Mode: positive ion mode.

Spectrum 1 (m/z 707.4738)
#1 Masse 185.117, Int. 100 [C10H17O3+]
#2 Masse 125.096, Int. 36 [C8H13O+]
#3 Masse 167.107, Int. 34 [C10H15O2+]
#4 Masse 107.086, Int. 27 [C8H11+]
#5 Masse 265.180, Int. 24 [C16H25O3+]
#6 Masse 149.096, Int. 20 [C10H13O+]
#7 Masse 153.091, Int. 17 [C9H13O2+]
#8 Masse 171.102, Int. 11 [C9H15O3+]
#9 Masse 247.169, Int. 10 [C16H23O2+]
#10 Masse 237.148, Int. 9 [C14H21O3+]
#11 Masse 186.121, Int. 9
#12 Masse 123.080, Int. 8 [C8H11O+]
#13 Masse 143.107, Int. 8 [C8H15O2+]
#14 Masse 567.497, Int. 8
#15 Masse 319.226, Int. 7 [C20H31O3+]
#16 Masse 331.227, Int. 7 [C21H31O3+]
#17 Masse 135.080, Int. 6 [C9H11O+]
#18 Masse 461.326, Int. 6 [C28H45O5+]
Result: Likely formula C40H66O10 ([M+H]+, ion C40H67O10+). Confidence 0.73. Retention 520 s.
Candidates, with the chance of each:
  Nigericin, COC1CC(CC2CCC(C)C(C(C)C(=O)O)O2)OC2(OC(C)(C3CCC(C)(C4OC(C5OC(O)(CO)C(C)CC5C)CC4C)O3)CC2C)C1C as [M+H-H2O]+ 0.11
  COC(=O)C(C)C1OC(CC2CC(O)C(C)C3(O2)OC(C)(C2CCC(C)(C4OC(C5OC(C=O)C(C)CC5C)CC4C)O2)CC3C)CCC1C as [M+H]+ (in silico) 0.08
  COC1CC(CC2CCC(C)C(C(C)C(=O)O)O2)OC2(OC(C)(C3CCC(C)(C4OC(C5OC(C=O)C(C)CC5C)CC4C)O3)CC2C)C1C as [M+H]+ 0.04
  none of these 0.77

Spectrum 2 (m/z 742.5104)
#1 Masse 657.436, Int. 100 [C39H61O8+ loss of CH11NO3]
#2 Masse 125.096, Int. 51 [C8H13O+]
#3 Masse 639.426, Int. 49 [C39H59O7+]
#4 Masse 461.327, Int. 46 [C28H45O5+]
#5 Masse 265.180, Int. 41 [C16H25O3+]
#6 Masse 185.117, Int. 38 [C10H17O3+]
#7 Masse 675.447, Int. 31 [C39H63O9+ loss of CH9NO2]
#8 Masse 171.102, Int. 31 [C9H15O3+]
#9 Masse 186.120, Int. 26
#10 Masse 107.086, Int. 26 [C8H11+]
#11 Masse 149.096, Int. 25 [C10H13O+]
#12 Masse 621.415, Int. 25
#13 Masse 167.107, Int. 22 [C10H15O2+]
#14 Masse 207.138, Int. 17 [C13H19O2+]
#15 Masse 515.336, Int. 15
#16 Masse 658.437, Int. 15
#17 Masse 319.227, Int. 14 [C20H31O3+]
#18 Masse 266.183, Int. 14
Result: Tentatively Nigericin, COC1CC(CC2CCC(C)C(C(C)C(=O)O)O2)OC2(OC(C)(C3CCC(C)(C4OC(C5OC(O)(CO)C(C)CC5C)CC4C)O3)CC2C)C1C (C40H68O11, [M+NH4]+). Confidence 0.52. Retention 523 s.
Candidates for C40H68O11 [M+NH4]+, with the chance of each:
  Nigericin, COC1CC(CC2CCC(C)C(C(C)C(=O)O)O2)OC2(OC(C)(C3CCC(C)(C4OC(C5OC(O)(CO)C(C)CC5C)CC4C)O3)CC2C)C1C 0.52
  Abierixin, COC1CC(CC(O)CCC(C)C=C(C)C(=O)O)OC2(OC(C)(C3CCC(C)(C4OC(C5OC(O)(CO)C(C)CC5C)CC4C)O3)CC2C)C1C 0.14
  none of these 0.34

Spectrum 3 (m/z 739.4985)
#1 Masse 185.117, Int. 100 [C10H17O3+]
#2 Masse 125.096, Int. 40 [C8H13O+]
#3 Masse 265.180, Int. 38 [C16H25O3+]
#4 Masse 167.107, Int. 35 [C10H15O2+]
#5 Masse 107.086, Int. 27 [C8H11+]
#6 Masse 153.091, Int. 22 [C9H13O2+]
#7 Masse 149.096, Int. 19 [C10H13O+]
#8 Masse 671.452, Int. 18 [C40H63O8+ loss of CH8O3]
#9 Masse 653.441, Int. 12 [C40H61O7+ loss of CH10O4]
#10 Masse 247.169, Int. 12 [C16H23O2+]
#11 Masse 237.149, Int. 11 [C14H21O3+]
#12 Masse 123.080, Int. 9 [C8H11O+]
#13 Masse 461.326, Int. 8 [C28H45O5+]
#14 Masse 135.081, Int. 8 [C9H11O+]
#15 Masse 331.227, Int. 7 [C21H31O3+]
#16 Masse 443.316, Int. 7 [C28H43O4+]
#17 Masse 109.101, Int. 6 [C8H13+]
#18 Masse 229.144, Int. 6 [C12H21O4+]
Result: Likely formula C41H70O11 ([M+H]+, ion C41H71O11+). Confidence 0.83. Retention 523 s.
Candidates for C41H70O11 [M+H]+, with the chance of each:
  COC1CC(CC2CCC(C)C(C(C)C(=O)O)O2)OC2(OC(C)(C3CCC(C)(C4OC(C5OC(CO)(OC)C(C)CC5C)CC4C)O3)CC2C)C1C 0.06
  COC(=O)C(C)C1OC(CC2CC(OC)C(C)C3(O2)OC(C)(C2CCC(C)(C4OC(C5OC(O)(CO)C(C)CC5C)CC4C)O2)CC3C)CCC1C (in silico) 0.06
  COCC1(O)OC(C2CC(C)C(C3(C)CCC(C4(C)CC(C)C5(OC(CC6CCC(C)C(C(C)C(=O)O)O6)CC(OC)C5C)O4)O3)O2)C(C)CC1C 0.06
  none of these 0.82

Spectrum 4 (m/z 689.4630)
#1 Masse 185.117, Int. 100 [C10H17O3+]
#2 Masse 167.107, Int. 67 [C10H15O2+]
#3 Masse 265.180, Int. 48 [C16H25O3+]
#4 Masse 107.086, Int. 46 [C8H11+]
#5 Masse 125.096, Int. 42 [C8H13O+]
#6 Masse 153.091, Int. 36 [C9H13O2+]
#7 Masse 149.096, Int. 21 [C10H13O+]
#8 Masse 247.169, Int. 12 [C16H23O2+]
#9 Masse 123.081, Int. 10 [C8H11O+]
#10 Masse 237.149, Int. 9 [C14H21O3+]
#11 Masse 135.081, Int. 9 [C9H11O+]
#12 Masse 671.452, Int. 8 [C40H63O8+ loss of H2O]
#13 Masse 653.443, Int. 7 [C40H61O7+ loss of 2 H2O]
#14 Masse 121.101, Int. 6 [C9H13+]
#15 Masse 207.138, Int. 6 [C13H19O2+]
#16 Masse 177.127, Int. 6 [C12H17O+]
#17 Masse 139.112, Int. 5 [C9H15O+]
#18 Masse 109.065, Int. 5 [C7H9O+]
Result: Likely formula C40H64O9 ([M+H]+, ion C40H65O9+). Confidence 0.74. Retention 524 s.

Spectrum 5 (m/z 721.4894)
#1 Masse 185.117, Int. 100 [C10H17O3+]
#2 Masse 167.107, Int. 92 [C10H15O2+]
#3 Masse 265.180, Int. 78 [C16H25O3+]
#4 Masse 107.086, Int. 34 [C8H11+]
#5 Masse 153.091, Int. 31 [C9H13O2+]
#6 Masse 125.096, Int. 28 [C8H13O+]
#7 Masse 149.096, Int. 17 [C10H13O+]
#8 Masse 237.149, Int. 11 [C14H21O3+]
#9 Masse 671.452, Int. 11 [C40H63O8+ loss of CH6O2]
#10 Masse 247.169, Int. 10 [C16H23O2+]
#11 Masse 123.080, Int. 8 [C8H11O+]
#12 Masse 135.080, Int. 8 [C9H11O+]
#13 Masse 461.327, Int. 7 [C28H45O5+]
#14 Masse 407.279, Int. 7 [C24H39O5+]
#15 Masse 229.144, Int. 6 [C12H21O4+]
#16 Masse 335.222, Int. 6 [C20H31O4+]
#17 Masse 653.442, Int. 6 [C40H61O7+ loss of CH8O3]
#18 Masse 139.112, Int. 6 [C9H15O+]
Result: Likely formula C41H68O10 ([M+H]+, ion C41H69O10+). Confidence 0.80. Retention 525 s.
Candidates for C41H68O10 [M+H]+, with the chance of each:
  COC(=O)C(C)C1OC(CC2CC(OC)C(C)C3(O2)OC(C)(C2CCC(C)(C4OC(C5OC(C=O)C(C)CC5C)CC4C)O2)CC3C)CCC1C (in silico) 0.10
  none of these 0.90

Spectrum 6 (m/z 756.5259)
#1 Masse 185.117, Int. 100 [C10H17O3+]
#2 Masse 671.452, Int. 94 [C40H63O8+ loss of CH11NO3]
#3 Masse 461.326, Int. 49 [C28H45O5+]
#4 Masse 265.180, Int. 45 [C16H25O3+]
#5 Masse 653.441, Int. 43 [C40H61O7+]
#6 Masse 125.096, Int. 36 [C8H13O+]
#7 Masse 689.462, Int. 26 [C40H65O9+ loss of CH9NO2]
#8 Masse 167.107, Int. 23 [C10H15O2+]
#9 Masse 107.086, Int. 21 [C8H11+]
#10 Masse 672.455, Int. 20
#11 Masse 331.227, Int. 18 [C21H31O3+]
#12 Masse 207.138, Int. 17 [C13H19O2+]
#13 Masse 149.096, Int. 17 [C10H13O+]
#14 Masse 635.431, Int. 16
#15 Masse 407.279, Int. 16 [C24H39O5+]
#16 Masse 443.316, Int. 16
#17 Masse 429.300, Int. 16
#18 Masse 529.352, Int. 16
Result: [M+NH4]+ of C41H70O11; a weak lead is COCC1(O)OC(C2CC(C)C(C3(C)CCC(C4(C)CC(C)C5(OC(CC6CCC(C)C(C(C)C(=O)O)O6)CC(OC)C5C)O4)O3)O2)C(C)CC1C or something close to it. Confidence 0.52. Retention 525 s.
Candidates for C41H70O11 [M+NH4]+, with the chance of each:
  COC(=O)C(C)C1OC(CC2CC(OC)C(C)C3(O2)OC(C)(C2CCC(C)(C4OC(C5OC(O)(CO)C(C)CC5C)CC4C)O2)CC3C)CCC1C (in silico) 0.06
  COC1CC(CC2CCC(C)C(C(C)C(=O)O)O2)OC2(OC(C)(C3CCC(C)(C4OC(C5OC(CO)(OC)C(C)CC5C)CC4C)O3)CC2C)C1C 0.05
  COCC1(O)OC(C2CC(C)C(C3(C)CCC(C4(C)CC(C)C5(OC(CC6CCC(C)C(C(C)C(=O)O)O6)CC(OC)C5C)O4)O3)O2)C(C)CC1C 0.04
  none of these 0.85

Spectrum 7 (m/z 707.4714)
#1 Masse 185.117, Int. 100 [C10H17O3+]
#2 Masse 125.096, Int. 38 [C8H13O+]
#3 Masse 265.180, Int. 27 [C16H25O3+]
#4 Masse 107.086, Int. 26 [C8H11+]
#5 Masse 167.106, Int. 22 [C10H15O2+]
#6 Masse 149.096, Int. 15 [C10H13O+]
#7 Masse 153.091, Int. 12 [C9H13O2+]
#8 Masse 247.169, Int. 11 [C16H23O2+]
#9 Masse 135.080, Int. 11 [C9H11O+]
#10 Masse 461.327, Int. 10 [C28H45O5+]
#11 Masse 319.227, Int. 10 [C20H31O3+]
#12 Masse 229.144, Int. 9 [C12H21O4+]
#13 Masse 443.317, Int. 7 [C28H43O4+]
#14 Masse 237.149, Int. 7 [C14H21O3+]
#15 Masse 186.120, Int. 7
#16 Masse 671.455, Int. 6 [C40H63O8+ loss of 2 H2O]
#17 Masse 331.227, Int. 6 [C21H31O3+]
#18 Masse 109.065, Int. 6 [C7H9O+]
Result: Likely formula C40H66O10 ([M+H]+, ion C40H67O10+). Confidence 0.74. Retention 527 s.
Candidates, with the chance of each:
  Nigericin, COC1CC(CC2CCC(C)C(C(C)C(=O)O)O2)OC2(OC(C)(C3CCC(C)(C4OC(C5OC(O)(CO)C(C)CC5C)CC4C)O3)CC2C)C1C as [M+H-H2O]+ 0.11
  COC(=O)C(C)C1OC(CC2CC(O)C(C)C3(O2)OC(C)(C2CCC(C)(C4OC(C5OC(C=O)C(C)CC5C)CC4C)O2)CC3C)CCC1C as [M+H]+ (in silico) 0.08
  COC1CC(CC2CCC(C)C(C(C)C(=O)O)O2)OC2(OC(C)(C3CCC(C)(C4OC(C5OC(C=O)C(C)CC5C)CC4C)O3)CC2C)C1C as [M+H]+ 0.04
  none of these 0.77

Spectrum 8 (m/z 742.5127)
#1 Masse 657.436, Int. 100 [C39H61O8+ loss of CH11NO3]
#2 Masse 461.326, Int. 51 [C28H45O5+]
#3 Masse 639.426, Int. 42 [C39H59O7+]
#4 Masse 265.180, Int. 27 [C16H25O3+]
#5 Masse 675.447, Int. 27 [C39H63O9+ loss of CH9NO2]
#6 Masse 449.290, Int. 25 [C26H41O6+]
#7 Masse 125.096, Int. 22 [C8H13O+]
#8 Masse 658.439, Int. 20
#9 Masse 621.415, Int. 19
#10 Masse 331.227, Int. 18 [C21H31O3+]
#11 Masse 443.316, Int. 16
#12 Masse 349.238, Int. 14 [C21H33O4+]
#13 Masse 207.138, Int. 12 [C13H19O2+]
#14 Masse 149.096, Int. 12 [C10H13O+]
#15 Masse 515.337, Int. 12
#16 Masse 497.327, Int. 10
#17 Masse 321.206, Int. 10 [C19H29O4+]
#18 Masse 107.086, Int. 9 [C8H11+]
Result: Tentatively Nigericin, COC1CC(CC2CCC(C)C(C(C)C(=O)O)O2)OC2(OC(C)(C3CCC(C)(C4OC(C5OC(O)(CO)C(C)CC5C)CC4C)O3)CC2C)C1C (C40H68O11, [M+NH4]+). Confidence 0.54. Retention 528 s.
Candidates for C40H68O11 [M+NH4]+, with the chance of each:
  Nigericin, COC1CC(CC2CCC(C)C(C(C)C(=O)O)O2)OC2(OC(C)(C3CCC(C)(C4OC(C5OC(O)(CO)C(C)CC5C)CC4C)O3)CC2C)C1C 0.54
  Abierixin, COC1CC(CC(O)CCC(C)C=C(C)C(=O)O)OC2(OC(C)(C3CCC(C)(C4OC(C5OC(O)(CO)C(C)CC5C)CC4C)O3)CC2C)C1C 0.14
  none of these 0.32

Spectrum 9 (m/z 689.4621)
#1 Masse 185.117, Int. 100 [C10H17O3+]
#2 Masse 167.107, Int. 49 [C10H15O2+]
#3 Masse 125.096, Int. 46 [C8H13O+]
#4 Masse 107.086, Int. 38 [C8H11+]
#5 Masse 265.180, Int. 35 [C16H25O3+]
#6 Masse 153.091, Int. 32 [C9H13O2+]
#7 Masse 149.096, Int. 24 [C10H13O+]
#8 Masse 123.081, Int. 15 [C8H11O+]
#9 Masse 653.441, Int. 12 [C40H61O7+ loss of 2 H2O]
#10 Masse 247.170, Int. 11 [C16H23O2+]
#11 Masse 671.451, Int. 11 [C40H63O8+ loss of H2O]
#12 Masse 135.081, Int. 8 [C9H11O+]
#13 Masse 237.148, Int. 8 [C14H21O3+]
#14 Masse 335.221, Int. 6 [C20H31O4+]
#15 Masse 209.154, Int. 6 [C13H21O2+]
#16 Masse 301.217, Int. 6 [C20H29O2+]
#17 Masse 186.121, Int. 6
#18 Masse 319.227, Int. 6 [C20H31O3+]
Result: Likely formula C40H64O9 ([M+H]+, ion C40H65O9+). Confidence 0.73. Retention 529 s.

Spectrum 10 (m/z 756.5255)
#1 Masse 185.117, Int. 100 [C10H17O3+]
#2 Masse 671.452, Int. 98 [C40H63O8+ loss of CH11NO3]
#3 Masse 461.327, Int. 51 [C28H45O5+]
#4 Masse 265.180, Int. 45 [C16H25O3+]
#5 Masse 653.442, Int. 41 [C40H61O7+]
#6 Masse 125.096, Int. 33 [C8H13O+]
#7 Masse 689.463, Int. 25 [C40H65O9+ loss of CH9NO2]
#8 Masse 107.086, Int. 23 [C8H11+]
#9 Masse 672.456, Int. 21
#10 Masse 167.107, Int. 21 [C10H15O2+]
#11 Masse 149.096, Int. 18 [C10H13O+]
#12 Masse 635.432, Int. 18
#13 Masse 207.138, Int. 17 [C13H19O2+]
#14 Masse 153.091, Int. 16 [C9H13O2+]
#15 Masse 331.227, Int. 15 [C21H31O3+]
#16 Masse 389.269, Int. 15 [C24H37O4+]
#17 Masse 529.352, Int. 15
#18 Masse 429.300, Int. 15
Result: [M+NH4]+ of C41H70O11; a weak lead is COCC1(O)OC(C2CC(C)C(C3(C)CCC(C4(C)CC(C)C5(OC(CC6CCC(C)C(C(C)C(=O)O)O6)CC(OC)C5C)O4)O3)O2)C(C)CC1C or something close to it. Confidence 0.52. Retention 530 s.
Candidates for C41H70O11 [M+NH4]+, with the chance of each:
  COC(=O)C(C)C1OC(CC2CC(OC)C(C)C3(O2)OC(C)(C2CCC(C)(C4OC(C5OC(O)(CO)C(C)CC5C)CC4C)O2)CC3C)CCC1C (in silico) 0.06
  COC1CC(CC2CCC(C)C(C(C)C(=O)O)O2)OC2(OC(C)(C3CCC(C)(C4OC(C5OC(CO)(OC)C(C)CC5C)CC4C)O3)CC2C)C1C 0.05
  COCC1(O)OC(C2CC(C)C(C3(C)CCC(C4(C)CC(C)C5(OC(CC6CCC(C)C(C(C)C(=O)O)O6)CC(OC)C5C)O4)O3)O2)C(C)CC1C 0.04
  none of these 0.85

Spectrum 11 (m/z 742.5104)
#1 Masse 657.436, Int. 100 [C39H61O8+ loss of CH11NO3]
#2 Masse 461.326, Int. 49 [C28H45O5+]
#3 Masse 639.426, Int. 48 [C39H59O7+]
#4 Masse 675.447, Int. 29 [C39H63O9+ loss of CH9NO2]
#5 Masse 265.180, Int. 28 [C16H25O3+]
#6 Masse 449.290, Int. 24 [C26H41O6+]
#7 Masse 658.440, Int. 23
#8 Masse 125.096, Int. 22 [C8H13O+]
#9 Masse 621.415, Int. 21
#10 Masse 331.227, Int. 16 [C21H31O3+]
#11 Masse 443.316, Int. 16
#12 Masse 349.237, Int. 14 [C21H33O4+]
#13 Masse 207.138, Int. 13 [C13H19O2+]
#14 Masse 321.206, Int. 12 [C19H29O4+]
#15 Masse 497.327, Int. 12
#16 Masse 515.337, Int. 11
#17 Masse 149.096, Int. 11 [C10H13O+]
#18 Masse 640.430, Int. 9
Result: Tentatively Nigericin, COC1CC(CC2CCC(C)C(C(C)C(=O)O)O2)OC2(OC(C)(C3CCC(C)(C4OC(C5OC(O)(CO)C(C)CC5C)CC4C)O3)CC2C)C1C (C40H68O11, [M+NH4]+). Confidence 0.54. Retention 534 s.
Candidates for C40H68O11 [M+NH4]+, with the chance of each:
  Nigericin, COC1CC(CC2CCC(C)C(C(C)C(=O)O)O2)OC2(OC(C)(C3CCC(C)(C4OC(C5OC(O)(CO)C(C)CC5C)CC4C)O3)CC2C)C1C 0.54
  Abierixin, COC1CC(CC(O)CCC(C)C=C(C)C(=O)O)OC2(OC(C)(C3CCC(C)(C4OC(C5OC(O)(CO)C(C)CC5C)CC4C)O3)CC2C)C1C 0.14
  none of these 0.32

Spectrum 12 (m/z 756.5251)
#1 Masse 185.117, Int. 100 [C10H17O3+]
#2 Masse 671.452, Int. 98 [C40H63O8+ loss of CH11NO3]
#3 Masse 461.326, Int. 50 [C28H45O5+]
#4 Masse 265.180, Int. 44 [C16H25O3+]
#5 Masse 653.441, Int. 43 [C40H61O7+]
#6 Masse 125.096, Int. 34 [C8H13O+]
#7 Masse 689.462, Int. 27 [C40H65O9+ loss of CH9NO2]
#8 Masse 167.107, Int. 22 [C10H15O2+]
#9 Masse 107.086, Int. 21 [C8H11+]
#10 Masse 635.431, Int. 19
#11 Masse 672.456, Int. 18
#12 Masse 429.300, Int. 17
#13 Masse 529.352, Int. 16
#14 Masse 331.227, Int. 16 [C21H31O3+]
#15 Masse 237.149, Int. 16 [C14H21O3+]
#16 Masse 407.279, Int. 16 [C24H39O5+]
#17 Masse 149.096, Int. 16 [C10H13O+]
#18 Masse 207.138, Int. 15 [C13H19O2+]
Result: [M+NH4]+ of C41H70O11; a weak lead is COCC1(O)OC(C2CC(C)C(C3(C)CCC(C4(C)CC(C)C5(OC(CC6CCC(C)C(C(C)C(=O)O)O6)CC(OC)C5C)O4)O3)O2)C(C)CC1C or something close to it. Confidence 0.52. Retention 536 s.
Candidates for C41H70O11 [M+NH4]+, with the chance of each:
  COC(=O)C(C)C1OC(CC2CC(OC)C(C)C3(O2)OC(C)(C2CCC(C)(C4OC(C5OC(O)(CO)C(C)CC5C)CC4C)O2)CC3C)CCC1C (in silico) 0.06
  COC1CC(CC2CCC(C)C(C(C)C(=O)O)O2)OC2(OC(C)(C3CCC(C)(C4OC(C5OC(CO)(OC)C(C)CC5C)CC4C)O3)CC2C)C1C 0.05
  COCC1(O)OC(C2CC(C)C(C3(C)CCC(C4(C)CC(C)C5(OC(CC6CCC(C)C(C(C)C(=O)O)O6)CC(OC)C5C)O4)O3)O2)C(C)CC1C 0.04
  none of these 0.85

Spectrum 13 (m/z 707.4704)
#1 Masse 167.107, Int. 100 [C10H15O2+]
#2 Masse 265.180, Int. 94 [C16H25O3+]
#3 Masse 125.096, Int. 86 [C8H13O+]
#4 Masse 149.096, Int. 69 [C10H13O+]
#5 Masse 107.086, Int. 46 [C8H11+]
#6 Masse 171.102, Int. 33 [C9H15O3+]
#7 Masse 247.169, Int. 32 [C16H23O2+]
#8 Masse 657.436, Int. 28 [C39H61O8+ loss of CH6O2]
#9 Masse 153.091, Int. 26 [C9H13O2+]
#10 Masse 331.227, Int. 24 [C21H31O3+]
#11 Masse 207.138, Int. 22 [C13H19O2+]
#12 Masse 639.426, Int. 20 [C39H59O7+ loss of CH8O3]
#13 Masse 137.096, Int. 18 [C9H13O+]
#14 Masse 123.081, Int. 18 [C8H11O+]
#15 Masse 321.206, Int. 17 [C19H29O4+]
#16 Masse 109.101, Int. 16 [C8H13+]
#17 Masse 263.164, Int. 16 [C16H23O3+]
#18 Masse 461.327, Int. 15 [C28H45O5+]
Result: Composition C40H67O10+; not identified further. Confidence 1.00. Retention 536 s.
Candidates, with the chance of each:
  Nigericin, COC1CC(CC2CCC(C)C(C(C)C(=O)O)O2)OC2(OC(C)(C3CCC(C)(C4OC(C5OC(O)(CO)C(C)CC5C)CC4C)O3)CC2C)C1C as [M+H-H2O]+ 0.20
  COC1CC(CC2CCC(C)C(C(C)C(=O)O)O2)OC2(OC(C)(C3CCC(C)(C4OC(C5OC(C=O)C(C)CC5C)CC4C)O3)CC2C)C1C as [M+H]+ 0.12
  Abierixin, COC1CC(CC(O)CCC(C)C=C(C)C(=O)O)OC2(OC(C)(C3CCC(C)(C4OC(C5OC(O)(CO)C(C)CC5C)CC4C)O3)CC2C)C1C as [M+H-H2O]+ 0.06
  none of these 0.62

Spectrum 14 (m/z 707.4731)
#1 Masse 265.180, Int. 100 [C16H25O3+]
#2 Masse 167.107, Int. 85 [C10H15O2+]
#3 Masse 125.096, Int. 81 [C8H13O+]
#4 Masse 149.096, Int. 61 [C10H13O+]
#5 Masse 171.102, Int. 33 [C9H15O3+]
#6 Masse 107.086, Int. 33 [C8H11+]
#7 Masse 247.169, Int. 32 [C16H23O2+]
#8 Masse 153.091, Int. 27 [C9H13O2+]
#9 Masse 657.436, Int. 25 [C39H61O8+ loss of CH6O2]
#10 Masse 639.427, Int. 21 [C39H59O7+ loss of CH8O3]
#11 Masse 123.081, Int. 20 [C8H11O+]
#12 Masse 331.227, Int. 19 [C21H31O3+]
#13 Masse 137.096, Int. 14 [C9H13O+]
#14 Masse 461.328, Int. 14 [C28H45O5+]
#15 Masse 235.169, Int. 14 [C15H23O2+]
#16 Masse 207.138, Int. 13 [C13H19O2+]
#17 Masse 321.206, Int. 13 [C19H29O4+]
#18 Masse 621.415, Int. 13 [C39H57O6+ loss of CH10O4]
Result: Composition C40H67O10+; not identified further. Confidence 1.00. Retention 538 s.
Candidates, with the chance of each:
  Nigericin, COC1CC(CC2CCC(C)C(C(C)C(=O)O)O2)OC2(OC(C)(C3CCC(C)(C4OC(C5OC(O)(CO)C(C)CC5C)CC4C)O3)CC2C)C1C as [M+H-H2O]+ 0.20
  COC1CC(CC2CCC(C)C(C(C)C(=O)O)O2)OC2(OC(C)(C3CCC(C)(C4OC(C5OC(C=O)C(C)CC5C)CC4C)O3)CC2C)C1C as [M+H]+ 0.12
  Abierixin, COC1CC(CC(O)CCC(C)C=C(C)C(=O)O)OC2(OC(C)(C3CCC(C)(C4OC(C5OC(O)(CO)C(C)CC5C)CC4C)O3)CC2C)C1C as [M+H-H2O]+ 0.06
  none of these 0.62

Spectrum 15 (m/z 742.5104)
#1 Masse 657.436, Int. 100 [C39H61O8+ loss of CH11NO3]
#2 Masse 461.326, Int. 50 [C28H45O5+]
#3 Masse 639.426, Int. 46 [C39H59O7+]
#4 Masse 675.447, Int. 31 [C39H63O9+ loss of CH9NO2]
#5 Masse 265.180, Int. 25 [C16H25O3+]
#6 Masse 449.290, Int. 24 [C26H41O6+]
#7 Masse 125.096, Int. 21 [C8H13O+]
#8 Masse 621.415, Int. 20
#9 Masse 658.440, Int. 20
#10 Masse 443.316, Int. 16
#11 Masse 331.227, Int. 15 [C21H31O3+]
#12 Masse 349.237, Int. 13 [C21H33O4+]
#13 Masse 207.138, Int. 13 [C13H19O2+]
#14 Masse 149.096, Int. 11 [C10H13O+]
#15 Masse 515.337, Int. 11
#16 Masse 497.326, Int. 11
#17 Masse 321.206, Int. 11 [C19H29O4+]
#18 Masse 742.510, Int. 10 [C40H72NO11+ (precursor)]
Result: Tentatively Nigericin, COC1CC(CC2CCC(C)C(C(C)C(=O)O)O2)OC2(OC(C)(C3CCC(C)(C4OC(C5OC(O)(CO)C(C)CC5C)CC4C)O3)CC2C)C1C (C40H68O11, [M+NH4]+). Confidence 0.54. Retention 539 s.
Candidates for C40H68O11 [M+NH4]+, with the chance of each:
  Nigericin, COC1CC(CC2CCC(C)C(C(C)C(=O)O)O2)OC2(OC(C)(C3CCC(C)(C4OC(C5OC(O)(CO)C(C)CC5C)CC4C)O3)CC2C)C1C 0.54
  Abierixin, COC1CC(CC(O)CCC(C)C=C(C)C(=O)O)OC2(OC(C)(C3CCC(C)(C4OC(C5OC(O)(CO)C(C)CC5C)CC4C)O3)CC2C)C1C 0.14
  none of these 0.32

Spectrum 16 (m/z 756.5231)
#1 Masse 671.453, Int. 100 [C40H63O8+ loss of CH11NO3]
#2 Masse 185.117, Int. 88 [C10H17O3+]
#3 Masse 653.442, Int. 42 [C40H61O7+]
#4 Masse 265.180, Int. 39 [C16H25O3+]
#5 Masse 125.096, Int. 36 [C8H13O+]
#6 Masse 461.327, Int. 36 [C28H45O5+]
#7 Masse 689.463, Int. 25 [C40H65O9+ loss of CH9NO2]
#8 Masse 167.107, Int. 22 [C10H15O2+]
#9 Masse 443.315, Int. 21
#10 Masse 149.096, Int. 20 [C10H13O+]
#11 Masse 429.302, Int. 19
#12 Masse 447.311, Int. 19 [C27H43O5+]
#13 Masse 107.086, Int. 18 [C8H11+]
#14 Masse 635.430, Int. 18
#15 Masse 672.457, Int. 18
#16 Masse 237.148, Int. 17 [C14H21O3+]
#17 Masse 153.091, Int. 16 [C9H13O2+]
#18 Masse 207.138, Int. 16 [C13H19O2+]
Result: [M+NH4]+ of C41H70O11; a weak lead is COCC1(O)OC(C2CC(C)C(C3(C)CCC(C4(C)CC(C)C5(OC(CC6CCC(C)C(C(C)C(=O)O)O6)CC(OC)C5C)O4)O3)O2)C(C)CC1C or something close to it. Confidence 0.51. Retention 540 s.
Candidates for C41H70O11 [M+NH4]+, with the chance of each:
  COC(=O)C(C)C1OC(CC2CC(OC)C(C)C3(O2)OC(C)(C2CCC(C)(C4OC(C5OC(O)(CO)C(C)CC5C)CC4C)O2)CC3C)CCC1C (in silico) 0.06
  COC1CC(CC2CCC(C)C(C(C)C(=O)O)O2)OC2(OC(C)(C3CCC(C)(C4OC(C5OC(CO)(OC)C(C)CC5C)CC4C)O3)CC2C)C1C 0.05
  COCC1(O)OC(C2CC(C)C(C3(C)CCC(C4(C)CC(C)C5(OC(CC6CCC(C)C(C(C)C(=O)O)O6)CC(OC)C5C)O4)O3)O2)C(C)CC1C 0.04
  none of these 0.85

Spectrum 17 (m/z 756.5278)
#1 Masse 671.452, Int. 100 [C40H63O8+ loss of CH11NO3]
#2 Masse 185.117, Int. 91 [C10H17O3+]
#3 Masse 461.326, Int. 56 [C28H45O5+]
#4 Masse 653.442, Int. 46 [C40H61O7+]
#5 Masse 265.180, Int. 36 [C16H25O3+]
#6 Masse 125.096, Int. 31 [C8H13O+]
#7 Masse 689.462, Int. 25 [C40H65O9+ loss of CH9NO2]
#8 Masse 672.456, Int. 23
#9 Masse 107.086, Int. 21 [C8H11+]
#10 Masse 167.107, Int. 19 [C10H15O2+]
#11 Masse 447.311, Int. 18 [C27H43O5+]
#12 Masse 207.138, Int. 18 [C13H19O2+]
#13 Masse 443.315, Int. 18
#14 Masse 237.149, Int. 17 [C14H21O3+]
#15 Masse 153.091, Int. 16 [C9H13O2+]
#16 Masse 149.096, Int. 16 [C10H13O+]
#17 Masse 331.227, Int. 15 [C21H31O3+]
#18 Masse 407.279, Int. 15 [C24H39O5+]
Result: [M+NH4]+ of C41H70O11; a weak lead is COCC1(O)OC(C2CC(C)C(C3(C)CCC(C4(C)CC(C)C5(OC(CC6CCC(C)C(C(C)C(=O)O)O6)CC(OC)C5C)O4)O3)O2)C(C)CC1C or something close to it. Confidence 0.52. Retention 542 s.
Candidates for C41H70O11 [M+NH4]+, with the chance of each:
  COC(=O)C(C)C1OC(CC2CC(OC)C(C)C3(O2)OC(C)(C2CCC(C)(C4OC(C5OC(O)(CO)C(C)CC5C)CC4C)O2)CC3C)CCC1C (in silico) 0.06
  COC1CC(CC2CCC(C)C(C(C)C(=O)O)O2)OC2(OC(C)(C3CCC(C)(C4OC(C5OC(CO)(OC)C(C)CC5C)CC4C)O3)CC2C)C1C 0.05
  COCC1(O)OC(C2CC(C)C(C3(C)CCC(C4(C)CC(C)C5(OC(CC6CCC(C)C(C(C)C(=O)O)O6)CC(OC)C5C)O4)O3)O2)C(C)CC1C 0.04
  none of these 0.85

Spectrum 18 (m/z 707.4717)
#1 Masse 265.180, Int. 100 [C16H25O3+]
#2 Masse 167.107, Int. 89 [C10H15O2+]
#3 Masse 125.096, Int. 77 [C8H13O+]
#4 Masse 149.096, Int. 70 [C10H13O+]
#5 Masse 107.086, Int. 48 [C8H11+]
#6 Masse 171.102, Int. 35 [C9H15O3+]
#7 Masse 247.169, Int. 31 [C16H23O2+]
#8 Masse 153.091, Int. 27 [C9H13O2+]
#9 Masse 331.227, Int. 21 [C21H31O3+]
#10 Masse 109.101, Int. 20 [C8H13+]
#11 Masse 123.081, Int. 20 [C8H11O+]
#12 Masse 443.315, Int. 19 [C28H43O4+]
#13 Masse 321.206, Int. 19 [C19H29O4+]
#14 Masse 639.425, Int. 19 [C39H59O7+ loss of CH8O3]
#15 Masse 657.438, Int. 18 [C39H61O8+ loss of CH6O2]
#16 Masse 461.326, Int. 16 [C28H45O5+]
#17 Masse 207.138, Int. 16 [C13H19O2+]
#18 Masse 109.065, Int. 15 [C7H9O+]
Result: Composition C40H67O10+; not identified further. Confidence 1.00. Retention 543 s.
Candidates, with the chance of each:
  Nigericin, COC1CC(CC2CCC(C)C(C(C)C(=O)O)O2)OC2(OC(C)(C3CCC(C)(C4OC(C5OC(O)(CO)C(C)CC5C)CC4C)O3)CC2C)C1C as [M+H-H2O]+ 0.20
  COC1CC(CC2CCC(C)C(C(C)C(=O)O)O2)OC2(OC(C)(C3CCC(C)(C4OC(C5OC(C=O)C(C)CC5C)CC4C)O3)CC2C)C1C as [M+H]+ 0.12
  Abierixin, COC1CC(CC(O)CCC(C)C=C(C)C(=O)O)OC2(OC(C)(C3CCC(C)(C4OC(C5OC(O)(CO)C(C)CC5C)CC4C)O3)CC2C)C1C as [M+H-H2O]+ 0.06
  none of these 0.62

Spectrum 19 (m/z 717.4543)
#1 Masse 717.455, Int. 100 [C39H66NaO10+ (precursor)]
#2 Masse 699.445, Int. 15 [C39H64NaO9+ loss of H2O]
#3 Masse 700.446, Int. 3
#4 Masse 673.467, Int. 1 [C38H66NaO8+ loss of CO2]
#5 Masse 522.445, Int. 1
#6 Masse 565.977, Int. 1
#7 Masse 123.041, Int. 1 [C5H8NaO2+]
#8 Masse 365.127, Int. 1
#9 Masse 123.028, Int. 1
Result: Tentative composition C39H66NaO10+. Confidence 0.59. Retention 545 s.
Candidates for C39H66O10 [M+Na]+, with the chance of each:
  CC(=CC(C)C(=O)O)CCC(O)CC1CCC(C)C2(O1)OC(C)(C1CCC(C)(C3OC(C4OC(O)(CO)C(C)CC4C)CC3C)O1)CC2C (in silico) 0.12
  COC1CC(C)OC(CCC(C)C(O)C(C)C2OC(=O)C=CC(C)=CCC(O)CC3C=CCC(CC(OC)C(C)C(O)CC(O)C2C)O3)C1 0.06
  none of these 0.82

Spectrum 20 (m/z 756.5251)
#1 Masse 671.452, Int. 100 [C40H63O8+ loss of CH11NO3]
#2 Masse 185.117, Int. 56 [C10H17O3+]
#3 Masse 653.441, Int. 44 [C40H61O7+]
#4 Masse 265.180, Int. 34 [C16H25O3+]
#5 Masse 125.096, Int. 28 [C8H13O+]
#6 Masse 689.463, Int. 28 [C40H65O9+ loss of CH9NO2]
#7 Masse 461.326, Int. 25 [C28H45O5+]
#8 Masse 635.431, Int. 21
#9 Masse 672.455, Int. 21
#10 Masse 475.342, Int. 19 [C29H47O5+]
#11 Masse 463.305, Int. 17 [C27H43O6+]
#12 Masse 167.107, Int. 16 [C10H15O2+]
#13 Masse 529.352, Int. 16
#14 Masse 331.227, Int. 15 [C21H31O3+]
#15 Masse 107.086, Int. 13 [C8H11+]
#16 Masse 149.096, Int. 13 [C10H13O+]
#17 Masse 207.138, Int. 12 [C13H19O2+]
#18 Masse 335.222, Int. 12 [C20H31O4+]
Result: [M+NH4]+ of C41H70O11; a weak lead is COCC1(O)OC(C2CC(C)C(C3(C)CCC(C4(C)CC(C)C5(OC(CC6CCC(C)C(C(C)C(=O)O)O6)CC(OC)C5C)O4)O3)O2)C(C)CC1C or something close to it. Confidence 0.52. Retention 547 s.
Candidates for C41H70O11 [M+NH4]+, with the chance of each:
  COC(=O)C(C)C1OC(CC2CC(OC)C(C)C3(O2)OC(C)(C2CCC(C)(C4OC(C5OC(O)(CO)C(C)CC5C)CC4C)O2)CC3C)CCC1C (in silico) 0.06
  COC1CC(CC2CCC(C)C(C(C)C(=O)O)O2)OC2(OC(C)(C3CCC(C)(C4OC(C5OC(CO)(OC)C(C)CC5C)CC4C)O3)CC2C)C1C 0.05
  COCC1(O)OC(C2CC(C)C(C3(C)CCC(C4(C)CC(C)C5(OC(CC6CCC(C)C(C(C)C(=O)O)O6)CC(OC)C5C)O4)O3)O2)C(C)CC1C 0.04
  none of these 0.85

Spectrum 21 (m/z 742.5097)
#1 Masse 657.436, Int. 100 [C39H61O8+ loss of CH11NO3]
#2 Masse 461.326, Int. 48 [C28H45O5+]
#3 Masse 639.426, Int. 46 [C39H59O7+]
#4 Masse 675.446, Int. 29 [C39H63O9+ loss of CH9NO2]
#5 Masse 265.180, Int. 28 [C16H25O3+]
#6 Masse 449.290, Int. 26 [C26H41O6+]
#7 Masse 125.096, Int. 22 [C8H13O+]
#8 Masse 658.440, Int. 21
#9 Masse 621.415, Int. 21
#10 Masse 331.227, Int. 16 [C21H31O3+]
#11 Masse 443.316, Int. 15
#12 Masse 207.138, Int. 15 [C13H19O2+]
#13 Masse 349.237, Int. 13 [C21H33O4+]
#14 Masse 515.337, Int. 12
#15 Masse 149.096, Int. 12 [C10H13O+]
#16 Masse 321.206, Int. 12 [C19H29O4+]
#17 Masse 185.117, Int. 12 [C10H17O3+]
#18 Masse 497.326, Int. 11
Result: Tentatively Nigericin, COC1CC(CC2CCC(C)C(C(C)C(=O)O)O2)OC2(OC(C)(C3CCC(C)(C4OC(C5OC(O)(CO)C(C)CC5C)CC4C)O3)CC2C)C1C (C40H68O11, [M+NH4]+). Confidence 0.54. Retention 549 s.
Candidates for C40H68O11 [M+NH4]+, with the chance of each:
  Nigericin, COC1CC(CC2CCC(C)C(C(C)C(=O)O)O2)OC2(OC(C)(C3CCC(C)(C4OC(C5OC(O)(CO)C(C)CC5C)CC4C)O3)CC2C)C1C 0.54
  Abierixin, COC1CC(CC(O)CCC(C)C=C(C)C(=O)O)OC2(OC(C)(C3CCC(C)(C4OC(C5OC(O)(CO)C(C)CC5C)CC4C)O3)CC2C)C1C 0.14
  none of these 0.32

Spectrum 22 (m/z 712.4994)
#1 Masse 627.426, Int. 100 [C38H59O7+ loss of CH11NO3]
#2 Masse 431.316, Int. 55 [C27H43O4+]
#3 Masse 645.436, Int. 51 [C38H61O8+ loss of CH9NO2]
#4 Masse 609.415, Int. 30 [C38H57O6+]
#5 Masse 628.429, Int. 26
#6 Masse 319.227, Int. 25 [C20H31O3+]
#7 Masse 501.321, Int. 23
#8 Masse 109.101, Int. 20 [C8H13+]
#9 Masse 417.300, Int. 16 [C26H41O4+]
#10 Masse 127.112, Int. 16 [C8H15O+]
#11 Masse 432.320, Int. 15
#12 Masse 391.285, Int. 14 [C24H39O4+]
#13 Masse 483.311, Int. 13
#14 Masse 193.159, Int. 11 [C13H21O+]
#15 Masse 307.189, Int. 10 [C18H27O4+]
#16 Masse 646.440, Int. 10
#17 Masse 235.169, Int. 10 [C15H23O2+]
#18 Masse 445.330, Int. 10 [C28H45O4+]
Result: [M+NH4]+ of C39H66O10; a weak lead is COC1CC(CC2CCC(C)C(C(C)C(=O)O)O2)OC2(OC(C)(C3CCC(C)(C4OC(C5OC(O)C(C)CC5C)CC4C)O3)CC2C)C1C or something close to it. Confidence 0.51. Retention 550 s.

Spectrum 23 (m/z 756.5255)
#1 Masse 671.452, Int. 100 [C40H63O8+ loss of CH11NO3]
#2 Masse 185.117, Int. 43 [C10H17O3+]
#3 Masse 653.442, Int. 41 [C40H61O7+]
#4 Masse 265.180, Int. 30 [C16H25O3+]
#5 Masse 125.096, Int. 28 [C8H13O+]
#6 Masse 689.463, Int. 27 [C40H65O9+ loss of CH9NO2]
#7 Masse 475.342, Int. 22 [C29H47O5+]
#8 Masse 461.327, Int. 22 [C28H45O5+]
#9 Masse 635.431, Int. 21
#10 Masse 672.456, Int. 20
#11 Masse 463.306, Int. 17 [C27H43O6+]
#12 Masse 167.107, Int. 15 [C10H15O2+]
#13 Masse 529.353, Int. 14
#14 Masse 149.096, Int. 14 [C10H13O+]
#15 Masse 331.227, Int. 14 [C21H31O3+]
#16 Masse 107.086, Int. 12 [C8H11+]
#17 Masse 207.138, Int. 12 [C13H19O2+]
#18 Masse 335.222, Int. 10 [C20H31O4+]
Result: [M+NH4]+ of C41H70O11; a weak lead is COCC1(O)OC(C2CC(C)C(C3(C)CCC(C4(C)CC(C)C5(OC(CC6CCC(C)C(C(C)C(=O)O)O6)CC(OC)C5C)O4)O3)O2)C(C)CC1C or something close to it. Confidence 0.51. Retention 553 s.
Candidates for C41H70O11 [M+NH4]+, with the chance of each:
  COC(=O)C(C)C1OC(CC2CC(OC)C(C)C3(O2)OC(C)(C2CCC(C)(C4OC(C5OC(O)(CO)C(C)CC5C)CC4C)O2)CC3C)CCC1C (in silico) 0.06
  COC1CC(CC2CCC(C)C(C(C)C(=O)O)O2)OC2(OC(C)(C3CCC(C)(C4OC(C5OC(CO)(OC)C(C)CC5C)CC4C)O3)CC2C)C1C 0.05
  COCC1(O)OC(C2CC(C)C(C3(C)CCC(C4(C)CC(C)C5(OC(CC6CCC(C)C(C(C)C(=O)O)O6)CC(OC)C5C)O4)O3)O2)C(C)CC1C 0.04
  none of these 0.85

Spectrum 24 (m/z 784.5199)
#1 Masse 639.426, Int. 100 [C39H59O7+]
#2 Masse 125.096, Int. 83 [C8H13O+]
#3 Masse 657.436, Int. 82 [C39H61O8+]
#4 Masse 503.337, Int. 72 [C30H47O6+]
#5 Masse 621.416, Int. 57 [C39H57O6+]
#6 Masse 699.447, Int. 51 [C41H63O9+ loss of CH11NO3]
#7 Masse 449.290, Int. 50 [C26H41O6+]
#8 Masse 717.458, Int. 45 [C41H65O10+ loss of CH9NO2]
#9 Masse 515.337, Int. 42
#10 Masse 331.227, Int. 42 [C21H31O3+]
#11 Masse 247.169, Int. 41 [C16H23O2+]
#12 Masse 149.096, Int. 39 [C10H13O+]
#13 Masse 497.327, Int. 37
#14 Masse 319.227, Int. 35 [C20H31O3+]
#15 Masse 443.315, Int. 25 [C28H43O4+]
#16 Masse 207.138, Int. 24 [C13H19O2+]
#17 Masse 307.191, Int. 23 [C18H27O4+]
#18 Masse 107.086, Int. 23 [C8H11+]
Result: [M+NH4]+ of C42H70O12; a weak lead is COC1CC(CC2CCC(C)C(C(C)C(=O)O)O2)OC2(OC(C)(C3CCC(C)(C4OC(C5OC(O)(COC(C)=O)C(C)CC5C)CC4C)O3)CC2C)C1C or something close to it. Confidence 0.51. Retention 554 s.
Candidates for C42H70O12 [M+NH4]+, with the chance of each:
  COC1CC(CC2CCC(C)C(C(C)C(=O)O)O2)OC2(OC(C)(C3CCC(C)(C4OC(C5OC(O)(COC(C)=O)C(C)CC5C)CC4C)O3)CC2C)C1C 0.13
  none of these 0.87

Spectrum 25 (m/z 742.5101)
#1 Masse 657.436, Int. 100 [C39H61O8+ loss of CH11NO3]
#2 Masse 461.326, Int. 47 [C28H45O5+]
#3 Masse 639.426, Int. 43 [C39H59O7+]
#4 Masse 675.447, Int. 27 [C39H63O9+ loss of CH9NO2]
#5 Masse 265.180, Int. 27 [C16H25O3+]
#6 Masse 449.290, Int. 22 [C26H41O6+]
#7 Masse 621.415, Int. 21
#8 Masse 125.096, Int. 21 [C8H13O+]
#9 Masse 658.440, Int. 18
#10 Masse 331.227, Int. 16 [C21H31O3+]
#11 Masse 443.316, Int. 15
#12 Masse 207.138, Int. 13 [C13H19O2+]
#13 Masse 349.237, Int. 11 [C21H33O4+]
#14 Masse 149.096, Int. 11 [C10H13O+]
#15 Masse 515.337, Int. 11
#16 Masse 321.206, Int. 11 [C19H29O4+]
#17 Masse 497.326, Int. 11
#18 Masse 640.429, Int. 9
Result: Tentatively Nigericin, COC1CC(CC2CCC(C)C(C(C)C(=O)O)O2)OC2(OC(C)(C3CCC(C)(C4OC(C5OC(O)(CO)C(C)CC5C)CC4C)O3)CC2C)C1C (C40H68O11, [M+NH4]+). Confidence 0.54. Retention 554 s.
Candidates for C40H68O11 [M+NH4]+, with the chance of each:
  Nigericin, COC1CC(CC2CCC(C)C(C(C)C(=O)O)O2)OC2(OC(C)(C3CCC(C)(C4OC(C5OC(O)(CO)C(C)CC5C)CC4C)O3)CC2C)C1C 0.54
  Abierixin, COC1CC(CC(O)CCC(C)C=C(C)C(=O)O)OC2(OC(C)(C3CCC(C)(C4OC(C5OC(O)(CO)C(C)CC5C)CC4C)O3)CC2C)C1C 0.14
  none of these 0.32

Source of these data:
Species: Streptomyces sp.
MS platform: Q Exactive
Preparation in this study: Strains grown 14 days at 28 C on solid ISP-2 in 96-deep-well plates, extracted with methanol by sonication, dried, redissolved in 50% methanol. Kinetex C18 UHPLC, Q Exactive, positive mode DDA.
Run details: extract: methanol; time: 14 days; medium: ISP-2 agar; method: C18 reversed phase, positive mode DDA, Q Exactive; material: culture extract
Project: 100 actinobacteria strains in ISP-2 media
